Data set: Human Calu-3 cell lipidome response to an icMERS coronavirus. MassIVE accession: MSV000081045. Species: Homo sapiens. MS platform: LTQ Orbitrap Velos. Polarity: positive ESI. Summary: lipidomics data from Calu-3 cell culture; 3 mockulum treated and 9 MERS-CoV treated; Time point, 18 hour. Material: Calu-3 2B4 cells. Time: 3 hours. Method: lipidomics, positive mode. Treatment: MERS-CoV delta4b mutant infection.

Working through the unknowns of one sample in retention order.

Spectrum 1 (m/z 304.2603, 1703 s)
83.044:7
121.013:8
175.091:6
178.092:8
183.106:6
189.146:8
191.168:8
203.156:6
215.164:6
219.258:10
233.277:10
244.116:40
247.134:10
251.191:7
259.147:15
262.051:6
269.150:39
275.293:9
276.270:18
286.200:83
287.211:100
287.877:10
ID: Ion formula C18H35NNaO+; adduct and structure open. This ion alone may not settle the call. Much of the strong signal is not assigned to this ion.

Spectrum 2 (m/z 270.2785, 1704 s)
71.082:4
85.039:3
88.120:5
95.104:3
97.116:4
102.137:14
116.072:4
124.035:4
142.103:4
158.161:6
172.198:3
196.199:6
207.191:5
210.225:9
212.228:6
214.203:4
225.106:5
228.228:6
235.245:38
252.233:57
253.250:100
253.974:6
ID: Best ion formula, uncertain: C17H36NO+.

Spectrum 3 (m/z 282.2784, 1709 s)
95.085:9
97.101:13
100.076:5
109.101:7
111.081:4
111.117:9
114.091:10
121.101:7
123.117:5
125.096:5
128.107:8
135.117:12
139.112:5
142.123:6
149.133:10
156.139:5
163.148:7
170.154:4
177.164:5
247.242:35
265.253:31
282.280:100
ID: Tentatively the lipid FA 18:1 amide (C18H35NO, [M+H]+). (p = 0.61).
Annotated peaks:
  95.085 C7H11+
  97.101 C7H13+
  100.076 C5H10NO+
  109.101 C8H13+
  111.081 C7H11O+
  111.117 C8H15+
  114.091 C6H12NO+
  121.101 C9H13+
  123.117 C9H15+
  125.096 C8H13O+
  128.107 C7H14NO+
  135.117 C10H15+
  139.112 C9H15O+
  142.123 C8H16NO+
  149.133 C11H17+
  156.139 C9H18NO+
  170.154 C10H20NO+
  247.242 C18H31+ loss of H2O + NH3
  265.253 C18H33O+ loss of NH3
  282.280 precursor

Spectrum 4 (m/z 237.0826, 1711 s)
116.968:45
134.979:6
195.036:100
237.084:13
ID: Reads as calcium adduct ion (CaC8H21O3S+). (p = 0.93)

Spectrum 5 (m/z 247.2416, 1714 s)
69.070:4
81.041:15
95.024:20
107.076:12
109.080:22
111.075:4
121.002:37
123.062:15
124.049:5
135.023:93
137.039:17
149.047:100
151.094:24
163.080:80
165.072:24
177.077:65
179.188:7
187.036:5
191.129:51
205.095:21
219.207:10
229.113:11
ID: Ion formula C18H31+; adduct and structure open. This scan alone may not settle the call. Much of the strong signal is not assigned to this ion.

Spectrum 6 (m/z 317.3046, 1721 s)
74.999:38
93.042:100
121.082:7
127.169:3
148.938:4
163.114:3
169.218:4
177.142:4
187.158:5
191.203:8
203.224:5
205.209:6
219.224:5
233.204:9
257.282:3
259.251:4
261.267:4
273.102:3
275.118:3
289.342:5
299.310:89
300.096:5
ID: Best ion formula, uncertain: C19H41O3+. This scan alone may not settle the call. Much of the strong signal is not assigned to this ion.

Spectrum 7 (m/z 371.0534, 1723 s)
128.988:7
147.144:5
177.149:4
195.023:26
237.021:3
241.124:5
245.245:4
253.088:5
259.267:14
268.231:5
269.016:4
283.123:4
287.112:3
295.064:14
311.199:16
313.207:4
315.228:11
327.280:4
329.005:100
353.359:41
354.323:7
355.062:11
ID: Likely metal adduct ion. This scan alone may not settle the call. (p = 0.76)

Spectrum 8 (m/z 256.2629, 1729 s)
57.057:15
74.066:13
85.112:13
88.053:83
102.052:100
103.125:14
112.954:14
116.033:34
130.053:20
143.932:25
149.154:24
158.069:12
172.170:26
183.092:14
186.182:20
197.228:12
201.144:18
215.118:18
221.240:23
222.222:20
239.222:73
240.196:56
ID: Best ion formula, uncertain: C16H34NO+.

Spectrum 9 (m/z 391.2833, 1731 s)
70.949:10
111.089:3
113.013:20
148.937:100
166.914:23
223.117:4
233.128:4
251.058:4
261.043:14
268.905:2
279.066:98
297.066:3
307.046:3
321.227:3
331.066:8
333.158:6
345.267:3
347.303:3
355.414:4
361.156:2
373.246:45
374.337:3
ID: Best ion formula, uncertain: C24H39O4+. This scan alone may not settle the call. Much of the strong signal is not assigned to this ion.

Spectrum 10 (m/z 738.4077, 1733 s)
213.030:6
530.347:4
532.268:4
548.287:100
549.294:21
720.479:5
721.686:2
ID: Tentative formulas, best first: C35H64NO13S+ (score 0.13, explains 77%).

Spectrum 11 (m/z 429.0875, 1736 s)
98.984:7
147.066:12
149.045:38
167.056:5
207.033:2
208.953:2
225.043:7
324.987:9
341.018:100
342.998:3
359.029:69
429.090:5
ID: Likely siloxane background ion. (p = 0.95)

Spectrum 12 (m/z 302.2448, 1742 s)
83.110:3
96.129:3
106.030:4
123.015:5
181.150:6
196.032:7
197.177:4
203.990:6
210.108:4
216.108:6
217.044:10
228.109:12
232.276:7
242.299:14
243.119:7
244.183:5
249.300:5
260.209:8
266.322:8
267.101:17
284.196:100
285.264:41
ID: Ion formula C18H33NNaO+; adduct and structure open. This ion alone may not settle the call. Much of the strong signal is not assigned to this ion.

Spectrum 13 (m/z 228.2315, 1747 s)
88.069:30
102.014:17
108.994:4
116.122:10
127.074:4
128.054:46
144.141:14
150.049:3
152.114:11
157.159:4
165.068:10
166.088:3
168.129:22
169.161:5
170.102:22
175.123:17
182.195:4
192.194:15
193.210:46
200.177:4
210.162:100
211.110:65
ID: Best ion formula, uncertain: C14H30NO+. Much of the strong signal is not assigned to this ion.

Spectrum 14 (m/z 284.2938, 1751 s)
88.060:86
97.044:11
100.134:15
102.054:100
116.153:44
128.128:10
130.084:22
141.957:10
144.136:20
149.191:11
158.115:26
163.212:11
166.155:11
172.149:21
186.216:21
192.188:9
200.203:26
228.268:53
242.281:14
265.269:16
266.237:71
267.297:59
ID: Best ion formula, uncertain: C18H38NO+.

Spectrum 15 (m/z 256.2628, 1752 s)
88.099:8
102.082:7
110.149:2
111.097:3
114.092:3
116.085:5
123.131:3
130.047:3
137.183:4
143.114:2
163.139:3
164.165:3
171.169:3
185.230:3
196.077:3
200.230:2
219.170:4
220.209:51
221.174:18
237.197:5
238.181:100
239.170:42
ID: Best ion formula, uncertain: C16H34NO+. This scan alone may not settle the call. Much of the strong signal is not assigned to this ion.

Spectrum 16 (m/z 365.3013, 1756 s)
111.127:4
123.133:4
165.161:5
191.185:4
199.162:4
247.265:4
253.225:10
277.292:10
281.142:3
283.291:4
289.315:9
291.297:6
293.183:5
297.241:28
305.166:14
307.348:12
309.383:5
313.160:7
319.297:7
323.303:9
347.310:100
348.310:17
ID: Best ion formula, uncertain: C21H42NaO3+. This ion alone may not settle the call.

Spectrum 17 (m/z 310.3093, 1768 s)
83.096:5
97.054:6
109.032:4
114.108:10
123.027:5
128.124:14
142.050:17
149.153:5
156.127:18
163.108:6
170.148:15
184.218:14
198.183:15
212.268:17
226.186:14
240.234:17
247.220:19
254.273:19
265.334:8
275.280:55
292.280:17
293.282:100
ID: Best ion formula, uncertain: C20H40NO+. Much of the strong signal is not assigned to this ion.

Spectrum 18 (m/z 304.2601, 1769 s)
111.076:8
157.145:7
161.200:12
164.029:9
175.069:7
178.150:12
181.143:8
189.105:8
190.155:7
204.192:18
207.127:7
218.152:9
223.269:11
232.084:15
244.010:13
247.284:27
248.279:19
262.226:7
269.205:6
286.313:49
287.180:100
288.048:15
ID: Ion formula C18H35NNaO+; adduct and structure open. This ion alone may not settle the call. Much of the strong signal is not assigned to this ion.

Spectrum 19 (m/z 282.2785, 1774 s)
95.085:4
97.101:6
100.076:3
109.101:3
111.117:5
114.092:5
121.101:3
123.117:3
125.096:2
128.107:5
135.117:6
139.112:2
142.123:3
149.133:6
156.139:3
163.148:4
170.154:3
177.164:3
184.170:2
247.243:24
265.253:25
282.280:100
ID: Tentatively the lipid FA 18:1 amide (C18H35NO, [M+H]+). (p = 0.56).
Annotated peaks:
  95.085 C7H11+
  97.101 C7H13+
  100.076 C5H10NO+
  109.101 C8H13+
  111.117 C8H15+
  114.092 C6H12NO+
  121.101 C9H13+
  123.117 C9H15+
  125.096 C8H13O+
  128.107 C7H14NO+
  135.117 C10H15+
  139.112 C9H15O+
  142.123 C8H16NO+
  149.133 C11H17+
  156.139 C9H18NO+
  170.154 C10H20NO+
  184.170 C11H22NO+ loss of C7H14
  247.243 C18H31+ loss of H2O + NH3
  265.253 C18H33O+ loss of NH3
  282.280 precursor

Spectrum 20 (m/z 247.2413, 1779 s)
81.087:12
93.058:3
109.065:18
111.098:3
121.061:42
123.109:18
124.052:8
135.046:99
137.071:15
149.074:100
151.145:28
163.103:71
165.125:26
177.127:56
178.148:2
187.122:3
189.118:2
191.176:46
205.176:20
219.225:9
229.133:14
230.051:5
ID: Ion formula C18H31+; adduct and structure open. This scan alone may not settle the call. Much of the strong signal is not assigned to this ion.

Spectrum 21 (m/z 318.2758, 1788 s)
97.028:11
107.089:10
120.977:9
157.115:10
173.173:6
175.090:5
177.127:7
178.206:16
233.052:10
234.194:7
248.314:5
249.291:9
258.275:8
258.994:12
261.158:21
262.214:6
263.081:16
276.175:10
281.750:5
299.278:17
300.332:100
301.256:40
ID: Best ion formula, uncertain: C19H37NNaO+. This ion alone may not settle the call. Much of the strong signal is not assigned to this ion.

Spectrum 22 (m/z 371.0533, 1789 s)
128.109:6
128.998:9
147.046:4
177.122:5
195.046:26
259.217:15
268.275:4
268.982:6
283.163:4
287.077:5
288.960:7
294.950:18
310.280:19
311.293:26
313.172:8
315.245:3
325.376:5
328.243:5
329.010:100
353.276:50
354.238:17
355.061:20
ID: Likely metal adduct ion. This scan alone may not settle the call. (p = 0.76)
